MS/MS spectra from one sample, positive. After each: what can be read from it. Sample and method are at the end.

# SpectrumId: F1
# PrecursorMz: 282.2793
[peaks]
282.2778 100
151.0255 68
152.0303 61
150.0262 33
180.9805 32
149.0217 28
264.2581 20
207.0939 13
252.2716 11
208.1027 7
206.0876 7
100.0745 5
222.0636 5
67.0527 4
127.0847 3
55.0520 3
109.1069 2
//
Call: Ion formula probably C18H36NO+. Some main peaks are unassigned, so the spectrum may be mixed. Observed at 117 s.

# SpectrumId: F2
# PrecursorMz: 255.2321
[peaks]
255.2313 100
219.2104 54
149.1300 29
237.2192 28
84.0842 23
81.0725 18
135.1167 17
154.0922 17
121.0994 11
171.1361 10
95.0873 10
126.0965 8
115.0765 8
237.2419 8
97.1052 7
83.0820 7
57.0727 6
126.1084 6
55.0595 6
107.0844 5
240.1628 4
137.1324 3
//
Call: Likely formula C16H30O2 ([M+H]+, ion C16H31O2+). Observed at 124 s.

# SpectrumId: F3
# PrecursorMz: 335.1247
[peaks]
335.1250 100 (precursor)
149.0225 23 (C8H5O3+)
256.9660 6
317.2451 5
205.0893 2
317.1985 2
274.9579 2
133.0663 2
183.1148 2
123.0733 1
191.0731 1
59.0622 1
233.1172 1
//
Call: [M+Na]+ of C19H20O4; probably Benzyl butyl phthalate, CCCCOC(=O)c1ccccc1C(=O)OCc1ccccc1 or a near isomer. This ion alone may not settle the call. (p = 0.79). Observed at 143 s.

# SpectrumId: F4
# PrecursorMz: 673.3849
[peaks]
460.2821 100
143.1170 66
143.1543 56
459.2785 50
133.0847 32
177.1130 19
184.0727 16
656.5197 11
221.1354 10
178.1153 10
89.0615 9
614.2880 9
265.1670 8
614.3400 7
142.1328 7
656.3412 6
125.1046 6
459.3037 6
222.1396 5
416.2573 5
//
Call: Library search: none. Formula: undetermined. Low-mass fragments fit 143.1543 C8H19N2+, 142.1328 C7H16N3+. Observed at 128 s.

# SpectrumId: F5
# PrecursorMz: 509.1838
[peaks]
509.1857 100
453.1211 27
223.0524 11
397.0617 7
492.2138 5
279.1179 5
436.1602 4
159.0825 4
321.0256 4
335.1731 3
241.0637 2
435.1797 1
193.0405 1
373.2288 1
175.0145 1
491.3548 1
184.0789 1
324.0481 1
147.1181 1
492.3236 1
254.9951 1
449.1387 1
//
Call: Likely metal adduct ion. (p = 0.66). Observed at 125 s.

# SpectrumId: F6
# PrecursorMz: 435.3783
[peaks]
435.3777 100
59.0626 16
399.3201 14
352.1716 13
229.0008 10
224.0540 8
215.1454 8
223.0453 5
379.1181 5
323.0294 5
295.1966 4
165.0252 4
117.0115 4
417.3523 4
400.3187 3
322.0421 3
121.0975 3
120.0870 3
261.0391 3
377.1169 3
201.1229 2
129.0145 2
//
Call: Ion formula C23H51N2O5+; adduct and structure open. This ion alone may not settle the call. Observed at 129 s.

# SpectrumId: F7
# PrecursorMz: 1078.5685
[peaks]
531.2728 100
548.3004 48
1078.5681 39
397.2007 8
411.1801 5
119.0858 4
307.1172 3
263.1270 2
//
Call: Ion formula probably C66H80NO12+. This ion alone may not settle the call. Some main peaks are unassigned, so the spectrum may be mixed. Observed at 128 s.

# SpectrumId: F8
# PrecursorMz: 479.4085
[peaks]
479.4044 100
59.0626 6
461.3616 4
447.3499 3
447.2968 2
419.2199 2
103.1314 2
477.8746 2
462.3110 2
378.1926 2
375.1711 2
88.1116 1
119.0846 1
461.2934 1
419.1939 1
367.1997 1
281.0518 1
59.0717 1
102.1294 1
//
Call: Ion formula probably C25H55N2O6+. This ion alone may not settle the call. Observed at 130 s.

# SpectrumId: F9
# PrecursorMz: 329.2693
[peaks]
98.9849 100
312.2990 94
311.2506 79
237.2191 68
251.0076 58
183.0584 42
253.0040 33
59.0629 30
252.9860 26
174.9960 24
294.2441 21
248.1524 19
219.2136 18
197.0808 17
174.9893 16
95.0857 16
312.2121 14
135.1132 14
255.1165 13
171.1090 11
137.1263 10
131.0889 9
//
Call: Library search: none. Formula: undetermined. Low-mass fragments fit 95.0857 C7H11+. Observed at 122 s.

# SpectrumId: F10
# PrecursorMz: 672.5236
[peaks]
672.5256 100 (precursor)
459.2802 21 (C20H43O11+)
133.0848 5 (C6H13O3+)
177.1120 3 (C8H17O4+)
184.0724 3 (C9H12O4+•)
552.4390 2 (C33H60O6+•)
655.4999 2 (C34H71O11+ loss of NH3)
89.0602 2 (C4H9O2+)
612.4669 1 (C31H66NO10+ loss of C3H8O)
415.2533 1 (C18H39O10+)
295.1945 1
221.1369 1 (C10H21O5+)
296.1967 1
489.3566 1
613.3433 1
371.2267 1
670.3870 1
265.1643 1
//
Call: Likely formula C34H70O11 ([M+NH4]+, ion C34H74NO11+). (p = 0.85). Observed at 133 s.
Ranked candidates for C34H70O11 [M+NH4]+: 0.35 CCCCCCCCCCCCCCOCCOCCOCCOCCOCCOCCOCCOCCOCCOCCO; 0.05 CCCCCCCCCCCCC(C)OCCOCCOCCOCCOCCOCCOCCOCCOCCOCCO (in silico); 0.60 not listed

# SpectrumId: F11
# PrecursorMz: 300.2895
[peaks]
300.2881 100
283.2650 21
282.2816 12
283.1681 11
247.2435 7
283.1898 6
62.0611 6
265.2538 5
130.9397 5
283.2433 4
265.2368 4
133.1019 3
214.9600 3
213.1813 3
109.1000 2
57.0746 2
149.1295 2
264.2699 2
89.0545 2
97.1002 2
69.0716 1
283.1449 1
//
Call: Ion formula C18H38NO2+; adduct and structure open. Observed at 142 s.

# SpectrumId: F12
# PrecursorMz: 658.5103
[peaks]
658.5096 100 (precursor)
459.2770 16 (C20H43O11+)
133.0858 4 (C6H13O3+)
641.4778 4
184.0727 3 (C9H12O4+•)
177.1111 2 (C8H17O4+)
89.0605 1 (C4H9O2+)
221.1421 1
415.2494 1
371.2202 1
265.1631 1
656.3987 1
475.2974 1
371.2405 1
309.1918 1
//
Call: Likely formula C33H68O11 ([M+NH4]+, ion C33H72NO11+). (p = 0.70). Observed at 118 s.
Ranked candidates for C33H68O11 [M+NH4]+: 0.28 CCCCCCCCCCCC(C)OCCOCCOCCOCCOCCOCCOCCOCCOCCOCCO; 0.10 C13-Alcohol-10-ethoxylate, CCCCCCCCCCCCCOCCOCCOCCOCCOCCOCCOCCOCCOCCOCCO; 0.62 not listed

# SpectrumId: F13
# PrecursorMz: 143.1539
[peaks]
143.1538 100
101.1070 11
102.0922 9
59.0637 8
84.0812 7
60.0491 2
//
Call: Likely formula C8H18N2 ([M+H]+, ion C8H19N2+). Observed at 119 s.

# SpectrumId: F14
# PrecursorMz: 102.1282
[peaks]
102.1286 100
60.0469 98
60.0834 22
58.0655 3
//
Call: Ion formula probably C6H16N+. Observed at 116 s.

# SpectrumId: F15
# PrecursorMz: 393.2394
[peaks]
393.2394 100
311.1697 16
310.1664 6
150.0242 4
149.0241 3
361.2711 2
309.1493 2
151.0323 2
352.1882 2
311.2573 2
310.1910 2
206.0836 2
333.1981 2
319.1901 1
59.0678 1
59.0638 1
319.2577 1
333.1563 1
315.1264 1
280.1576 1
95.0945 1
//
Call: Ion formula C21H38KO4+; adduct and structure open. This ion alone may not settle the call. Observed at 138 s.

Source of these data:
Organism: Mus musculus
Method: positive mode
Genotype: wild type
Material: tibialis anterior skeletal muscle
Title: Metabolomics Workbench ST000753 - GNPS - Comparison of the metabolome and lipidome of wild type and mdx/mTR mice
